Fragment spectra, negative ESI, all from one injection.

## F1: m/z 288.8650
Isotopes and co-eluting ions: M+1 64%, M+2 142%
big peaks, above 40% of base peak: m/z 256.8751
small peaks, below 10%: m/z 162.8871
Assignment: Reads as inorganic or metal-containing ion. This scan alone may not settle the call. Retention time: 36.4 min. CE 21.5.

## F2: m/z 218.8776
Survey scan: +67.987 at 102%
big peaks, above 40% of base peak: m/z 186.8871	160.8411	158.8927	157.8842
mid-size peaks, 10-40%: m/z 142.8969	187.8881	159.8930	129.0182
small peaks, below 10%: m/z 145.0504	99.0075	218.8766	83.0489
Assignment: Reads as inorganic or metal-containing ion. Retention time: 36.4 min. CE 21.5.

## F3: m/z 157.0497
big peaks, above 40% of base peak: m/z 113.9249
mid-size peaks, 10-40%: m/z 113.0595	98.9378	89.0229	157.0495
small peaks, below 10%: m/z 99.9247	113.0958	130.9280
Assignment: Reads as inorganic or metal-containing ion. This scan alone may not settle the call. The spectrum may be mixed. Retention time: 36.4 min. CE 21.5.

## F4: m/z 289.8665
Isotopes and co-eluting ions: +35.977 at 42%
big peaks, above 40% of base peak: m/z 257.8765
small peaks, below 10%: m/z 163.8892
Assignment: Reads as inorganic or metal-containing ion. Retention time: 36.4 min. CE 21.5.

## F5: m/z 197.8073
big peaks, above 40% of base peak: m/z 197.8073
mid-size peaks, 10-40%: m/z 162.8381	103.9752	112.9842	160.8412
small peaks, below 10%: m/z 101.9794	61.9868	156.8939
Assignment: Reads as inorganic or metal-containing ion. Retention time: 36.4 min. CE 21.5.

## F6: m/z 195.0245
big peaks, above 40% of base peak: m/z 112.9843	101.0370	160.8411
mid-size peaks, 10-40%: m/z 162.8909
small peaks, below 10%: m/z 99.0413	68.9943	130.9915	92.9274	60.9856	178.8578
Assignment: Reads as inorganic or metal-containing ion. Retention time: 36.4 min. CE 21.5.

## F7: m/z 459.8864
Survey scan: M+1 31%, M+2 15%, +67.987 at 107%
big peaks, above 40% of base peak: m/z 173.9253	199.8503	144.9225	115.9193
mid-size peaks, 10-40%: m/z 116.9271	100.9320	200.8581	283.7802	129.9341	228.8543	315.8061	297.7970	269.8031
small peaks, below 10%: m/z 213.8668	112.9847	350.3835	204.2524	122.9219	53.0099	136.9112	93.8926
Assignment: Reads as inorganic or metal-containing ion. Retention time: 36.4 min. CE 21.5.

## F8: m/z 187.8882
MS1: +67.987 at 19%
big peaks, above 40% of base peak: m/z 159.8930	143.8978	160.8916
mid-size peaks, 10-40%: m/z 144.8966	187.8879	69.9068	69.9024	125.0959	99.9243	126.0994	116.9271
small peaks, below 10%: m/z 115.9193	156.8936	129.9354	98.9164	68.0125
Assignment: Reads as inorganic or metal-containing ion. Retention time: 36.4 min. CE 21.5.

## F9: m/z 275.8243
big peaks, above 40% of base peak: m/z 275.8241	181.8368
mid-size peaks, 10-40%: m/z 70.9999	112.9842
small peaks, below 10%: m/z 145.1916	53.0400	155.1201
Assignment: Reads as inorganic or metal-containing ion. This scan alone may not settle the call. Retention time: 36.4 min. CE 21.5.

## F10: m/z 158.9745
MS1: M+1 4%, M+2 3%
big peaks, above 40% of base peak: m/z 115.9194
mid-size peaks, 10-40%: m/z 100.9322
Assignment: Reads as inorganic or metal-containing ion. Retention time: 36.4 min. CE 21.5.

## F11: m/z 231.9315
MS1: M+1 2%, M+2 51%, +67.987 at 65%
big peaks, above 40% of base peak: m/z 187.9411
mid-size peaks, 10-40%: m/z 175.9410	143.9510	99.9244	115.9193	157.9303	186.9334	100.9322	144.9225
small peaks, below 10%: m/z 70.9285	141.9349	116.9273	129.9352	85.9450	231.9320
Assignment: Reads as inorganic or metal-containing ion. Retention time: 36.4 min. CE 21.5.

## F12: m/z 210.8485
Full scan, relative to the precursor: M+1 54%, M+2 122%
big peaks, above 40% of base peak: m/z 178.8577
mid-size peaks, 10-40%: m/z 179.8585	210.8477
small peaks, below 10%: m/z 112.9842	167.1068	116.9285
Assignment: Reads as inorganic or metal-containing ion. Retention time: 36.4 min. CE 21.5.

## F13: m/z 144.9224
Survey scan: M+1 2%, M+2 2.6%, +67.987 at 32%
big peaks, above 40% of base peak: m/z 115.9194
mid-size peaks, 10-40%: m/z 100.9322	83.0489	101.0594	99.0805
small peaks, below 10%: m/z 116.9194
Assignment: Reads as inorganic or metal-containing ion. Retention time: 36.4 min. CE 21.5.

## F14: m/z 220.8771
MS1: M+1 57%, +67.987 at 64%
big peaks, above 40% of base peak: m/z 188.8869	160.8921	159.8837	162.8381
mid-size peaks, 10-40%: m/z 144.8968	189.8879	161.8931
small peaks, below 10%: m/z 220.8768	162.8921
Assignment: Reads as inorganic or metal-containing ion. Retention time: 36.4 min. CE 21.5.

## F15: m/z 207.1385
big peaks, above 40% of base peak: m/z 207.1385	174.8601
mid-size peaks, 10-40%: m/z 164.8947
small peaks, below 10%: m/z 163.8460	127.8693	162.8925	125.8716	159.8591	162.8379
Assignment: Composition C13H19O2-; not identified further. Possibly formed in the source. The spectrum may be mixed. Retention time: 36.5 min. CE 21.5.

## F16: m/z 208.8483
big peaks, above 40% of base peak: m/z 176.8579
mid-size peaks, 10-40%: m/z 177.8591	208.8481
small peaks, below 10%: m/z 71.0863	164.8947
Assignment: Reads as inorganic or metal-containing ion. Retention time: 36.5 min. CE 21.5.

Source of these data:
Source: Solanum lycopersicum
MS platform: Thermo Q Exactive Plus Orbitrap
Treatment: hypoxia (48 h waterlogging)
Method: C30 reversed phase, negative mode
Extract: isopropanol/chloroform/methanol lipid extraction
Strain: Moneymaker
Material: roots
This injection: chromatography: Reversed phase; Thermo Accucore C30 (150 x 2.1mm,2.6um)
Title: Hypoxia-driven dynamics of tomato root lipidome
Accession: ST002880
